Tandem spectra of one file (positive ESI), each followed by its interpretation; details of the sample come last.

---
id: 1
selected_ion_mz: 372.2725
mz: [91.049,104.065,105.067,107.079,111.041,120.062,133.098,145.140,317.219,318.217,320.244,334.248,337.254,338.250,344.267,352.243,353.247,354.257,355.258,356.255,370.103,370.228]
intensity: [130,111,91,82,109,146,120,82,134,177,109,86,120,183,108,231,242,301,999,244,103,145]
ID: Tentative composition C20H38NO5+. Another ion of the same compound would help confirm this. Much of the strong signal is not assigned to this ion. Elutes at 13.8 min.

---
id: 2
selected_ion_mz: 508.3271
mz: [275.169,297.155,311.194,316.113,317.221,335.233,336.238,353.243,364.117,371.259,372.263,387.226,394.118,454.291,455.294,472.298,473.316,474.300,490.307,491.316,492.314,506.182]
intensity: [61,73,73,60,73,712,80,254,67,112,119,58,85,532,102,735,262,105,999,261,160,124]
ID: Tentative composition C28H46NO7+. Elutes at 12.9 min.

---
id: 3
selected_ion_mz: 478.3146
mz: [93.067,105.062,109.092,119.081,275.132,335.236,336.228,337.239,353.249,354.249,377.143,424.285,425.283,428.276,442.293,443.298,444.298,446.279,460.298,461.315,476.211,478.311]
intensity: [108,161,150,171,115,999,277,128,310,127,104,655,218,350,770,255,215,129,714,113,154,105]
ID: Tentative composition C27H44NO6+. Class: Steroids and steroid derivatives. Confidence 0.83. Elutes at 13.6 min.
Peak formulas, by exact mass: 335.236 C24H31O+ | 353.249 C24H33O2+ | 424.285 C27H38NO3+ (3 H2O lost) | 425.283 C24H41O6+ (C3H3N lost) | 428.276 C26H38NO4+ (CH6O2 lost) | 442.293 C27H40NO4+ (2 H2O lost) | 478.311 C27H44NO6+ precursor
Ranked candidates for C27H43NO6 [M+H]+: CC(CCC(=O)NCCC(=O)O)C1CCC2C3C(=O)CC4CC(O)CCC4(C)C3CC(O)C12C (in silico), p=0.11 | CC(CCC(=O)N(C)CC(=O)O)C1CCC2C3C(=O)CC4CC(O)CCC4(C)C3CC(O)C12C (in silico), p=0.04 | something else, p=0.85

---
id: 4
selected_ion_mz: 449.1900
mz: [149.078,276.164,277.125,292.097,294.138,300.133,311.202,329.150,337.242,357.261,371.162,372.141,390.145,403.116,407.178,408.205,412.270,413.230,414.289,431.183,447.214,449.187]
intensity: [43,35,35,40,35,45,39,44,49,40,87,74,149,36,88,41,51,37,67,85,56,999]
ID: Losses from the precursor: C2H2O to 407.178. Ranked ion formulas (unconfirmed): C22H29N2O8+, score 0.23. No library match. Elutes at 13.7 min.

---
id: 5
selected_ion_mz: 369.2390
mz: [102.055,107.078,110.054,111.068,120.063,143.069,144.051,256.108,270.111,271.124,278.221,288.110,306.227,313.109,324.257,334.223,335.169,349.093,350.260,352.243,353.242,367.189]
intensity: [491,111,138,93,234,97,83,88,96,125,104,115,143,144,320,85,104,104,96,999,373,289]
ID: By mass alone: 120.063 C4H10NO3+, 102.055 C4H8NO2+. No confident formula. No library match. Elutes at 13.5 min.

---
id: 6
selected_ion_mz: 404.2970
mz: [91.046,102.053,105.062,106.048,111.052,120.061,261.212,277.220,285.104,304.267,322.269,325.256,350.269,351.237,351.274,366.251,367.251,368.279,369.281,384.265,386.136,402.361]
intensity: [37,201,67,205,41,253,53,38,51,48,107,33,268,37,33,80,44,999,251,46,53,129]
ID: By mass alone: 106.048 C3H8NO3+, 102.053 C4H8NO2+. No confident formula. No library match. Elutes at 13.7 min.

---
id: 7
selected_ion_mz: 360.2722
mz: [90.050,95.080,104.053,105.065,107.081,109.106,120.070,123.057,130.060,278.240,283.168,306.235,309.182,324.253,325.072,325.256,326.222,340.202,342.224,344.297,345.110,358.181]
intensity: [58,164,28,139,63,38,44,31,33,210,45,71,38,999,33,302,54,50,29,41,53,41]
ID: Tentative composition C19H38NO5+. Confidence 0.60. Elutes at 13.2 min.
Peak formulas, by exact mass: 324.253 C19H34NO3+ (2 H2O lost)

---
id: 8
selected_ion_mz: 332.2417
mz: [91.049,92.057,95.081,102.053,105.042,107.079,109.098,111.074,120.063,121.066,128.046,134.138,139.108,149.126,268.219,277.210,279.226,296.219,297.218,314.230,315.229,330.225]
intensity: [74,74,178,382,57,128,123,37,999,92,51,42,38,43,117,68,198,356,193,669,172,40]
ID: Tentative composition C17H34NO5+. Much of the strong signal is not assigned to this ion. Elutes at 13.5 min.

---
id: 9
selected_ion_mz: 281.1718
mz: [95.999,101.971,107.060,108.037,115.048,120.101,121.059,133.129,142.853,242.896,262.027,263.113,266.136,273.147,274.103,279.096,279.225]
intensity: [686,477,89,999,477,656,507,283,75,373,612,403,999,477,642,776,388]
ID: By mass alone: 120.101 C5H14NO2+. No confident formula. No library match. Elutes at 13.8 min.

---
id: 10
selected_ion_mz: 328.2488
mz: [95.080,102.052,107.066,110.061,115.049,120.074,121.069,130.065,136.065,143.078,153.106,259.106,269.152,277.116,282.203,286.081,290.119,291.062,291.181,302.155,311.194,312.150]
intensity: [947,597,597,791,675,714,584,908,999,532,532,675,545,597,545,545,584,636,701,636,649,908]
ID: Tentative composition C18H34NO4+. Much of the strong signal is not assigned to this ion. Elutes at 13.1 min.

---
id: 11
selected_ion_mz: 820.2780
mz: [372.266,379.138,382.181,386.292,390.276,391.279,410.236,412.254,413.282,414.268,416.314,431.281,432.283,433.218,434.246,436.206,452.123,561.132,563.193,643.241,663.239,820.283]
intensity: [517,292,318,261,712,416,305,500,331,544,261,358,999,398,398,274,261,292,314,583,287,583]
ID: No confident formula. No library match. Elutes at 12.6 min.

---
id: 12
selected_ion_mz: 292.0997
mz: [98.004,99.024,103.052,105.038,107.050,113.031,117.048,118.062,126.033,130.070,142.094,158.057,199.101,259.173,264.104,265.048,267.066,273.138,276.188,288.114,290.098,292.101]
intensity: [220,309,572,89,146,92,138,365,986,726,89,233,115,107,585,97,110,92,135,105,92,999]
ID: Losses from the precursor: CO to 264.104. Ranked ion formulas (unconfirmed): C15H18NO3S+, score 0.57. Top candidate: [M+H]+ of C15H17NO3S. Under C15H18NO3S+: main product ions: 264.104 C14H18NO2S+, 130.070 C6H12NS+, 107.050 C7H7O+, 103.052 C8H7+, 98.004 C4H4NS+. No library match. Elutes at 13.1 min.

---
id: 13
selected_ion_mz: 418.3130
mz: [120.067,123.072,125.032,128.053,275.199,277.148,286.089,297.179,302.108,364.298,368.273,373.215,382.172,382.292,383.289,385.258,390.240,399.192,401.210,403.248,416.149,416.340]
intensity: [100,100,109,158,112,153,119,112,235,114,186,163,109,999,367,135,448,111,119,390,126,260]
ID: Tentative composition C27H41NNaO+. Another ion of the same compound would help confirm this. Much of the strong signal is not assigned to this ion. Elutes at 12.7 min.

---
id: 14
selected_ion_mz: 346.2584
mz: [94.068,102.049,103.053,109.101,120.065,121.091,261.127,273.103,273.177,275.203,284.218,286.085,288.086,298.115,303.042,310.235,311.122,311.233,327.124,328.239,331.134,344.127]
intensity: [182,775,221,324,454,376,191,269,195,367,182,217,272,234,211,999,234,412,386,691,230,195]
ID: Losses from the precursor: 2 H2O to 310.235. By mass alone: 109.101 C8H13+. No confident formula. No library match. Elutes at 13.3 min.

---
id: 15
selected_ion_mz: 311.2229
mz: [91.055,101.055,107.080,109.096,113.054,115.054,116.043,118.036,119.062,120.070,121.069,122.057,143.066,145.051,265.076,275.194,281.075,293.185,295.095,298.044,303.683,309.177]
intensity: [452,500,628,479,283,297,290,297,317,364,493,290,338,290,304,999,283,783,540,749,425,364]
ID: Tentative composition C18H31O4+. A better scan would help confirm this. Much of the strong signal is not assigned to this ion. Elutes at 13.5 min.

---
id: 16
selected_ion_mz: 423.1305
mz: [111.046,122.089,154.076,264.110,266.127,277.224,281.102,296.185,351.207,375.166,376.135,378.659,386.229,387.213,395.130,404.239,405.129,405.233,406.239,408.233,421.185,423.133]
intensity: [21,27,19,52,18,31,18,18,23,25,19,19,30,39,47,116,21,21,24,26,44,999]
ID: Losses from the precursor: CO to 395.130. No confident formula. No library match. Elutes at 13.4 min.

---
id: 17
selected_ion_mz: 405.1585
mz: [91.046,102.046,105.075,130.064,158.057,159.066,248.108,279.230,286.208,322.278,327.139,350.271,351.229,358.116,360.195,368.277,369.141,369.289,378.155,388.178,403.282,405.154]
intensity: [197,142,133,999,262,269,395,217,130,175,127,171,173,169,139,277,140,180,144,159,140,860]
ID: No confident formula. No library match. Elutes at 12.6 min.

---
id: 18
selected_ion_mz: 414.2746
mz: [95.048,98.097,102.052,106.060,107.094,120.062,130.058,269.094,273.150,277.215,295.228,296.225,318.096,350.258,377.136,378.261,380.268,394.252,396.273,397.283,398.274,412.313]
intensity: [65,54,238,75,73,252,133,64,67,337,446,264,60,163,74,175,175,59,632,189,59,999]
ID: Losses from the precursor: CH2O2 + H2O to 350.258. By mass alone: 98.097 C6H12N+. No confident formula. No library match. Elutes at 13.6 min.

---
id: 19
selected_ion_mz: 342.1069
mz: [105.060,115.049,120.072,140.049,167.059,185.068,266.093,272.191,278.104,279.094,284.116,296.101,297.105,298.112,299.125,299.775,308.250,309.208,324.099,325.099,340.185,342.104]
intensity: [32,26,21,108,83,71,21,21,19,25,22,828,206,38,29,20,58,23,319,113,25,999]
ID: Losses from the precursor: CH2O2 to 296.101. Ranked ion formulas (unconfirmed): C15H18F2N3O2S+, score 0.57. Top candidate: [M+H]+ of C15H17F2N3O2S. Under C15H18F2N3O2S+: peaks explained: 324.099 C15H16F2N3OS+, 296.101 C14H16F2N3S+, 185.068 C11H9N2O+. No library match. Elutes at 13.3 min.

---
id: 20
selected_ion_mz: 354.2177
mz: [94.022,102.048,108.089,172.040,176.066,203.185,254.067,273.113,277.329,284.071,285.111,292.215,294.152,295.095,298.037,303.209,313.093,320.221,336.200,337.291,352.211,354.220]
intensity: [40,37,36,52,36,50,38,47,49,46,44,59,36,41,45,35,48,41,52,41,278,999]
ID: No confident formula. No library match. Elutes at 13.5 min.

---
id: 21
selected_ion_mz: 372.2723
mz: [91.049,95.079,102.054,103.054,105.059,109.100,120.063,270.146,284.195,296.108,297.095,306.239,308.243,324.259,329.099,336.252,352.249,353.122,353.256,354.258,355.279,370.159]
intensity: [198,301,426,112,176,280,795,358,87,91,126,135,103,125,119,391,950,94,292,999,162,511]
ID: Losses from the precursor: H2O to 354.258, 2 H2O to 336.252. Ranked ion formulas (unconfirmed): C20H38NO5+, score 0.82. Top candidate: [M+H]+ of C20H37NO5. Under C20H38NO5+: fragment formulas: 354.258 C20H36NO4+, 336.252 C20H34NO3+, 308.243 C15H34NO5+, 120.063 C4H10NO3+, 109.100 C8H13+, 103.054 C8H7+, 102.054 C4H8NO2+. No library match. Elutes at 12.9 min.

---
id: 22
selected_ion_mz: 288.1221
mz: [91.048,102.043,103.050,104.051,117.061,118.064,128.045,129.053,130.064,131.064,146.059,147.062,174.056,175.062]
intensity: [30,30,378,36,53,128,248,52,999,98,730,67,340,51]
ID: Tentative composition C16H18NO4+. Confidence 0.74. Elutes at 13.5 min.
Peak formulas, by exact mass: 118.064 C8H8N+ | 129.053 C6H9O3+ | 130.064 C9H8N+ | 146.059 C9H8NO+ | 174.056 C10H8NO2+

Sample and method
Species: Bacteria (unidentified marine isolate)
Acquired on: micrOTOF-Q II
Study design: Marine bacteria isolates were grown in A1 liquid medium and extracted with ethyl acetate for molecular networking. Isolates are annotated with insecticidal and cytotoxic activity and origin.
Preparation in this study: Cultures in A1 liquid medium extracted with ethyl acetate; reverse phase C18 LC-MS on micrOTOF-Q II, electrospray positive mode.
Run details: extract: ethyl acetate; medium: A1 liquid medium; method: C18 reverse phase, ESI positive, micrOTOF-Q II; material: bacterial culture extract; insecticidal activity class: C
Title: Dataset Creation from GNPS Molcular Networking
Tags: Marine, Bacteria
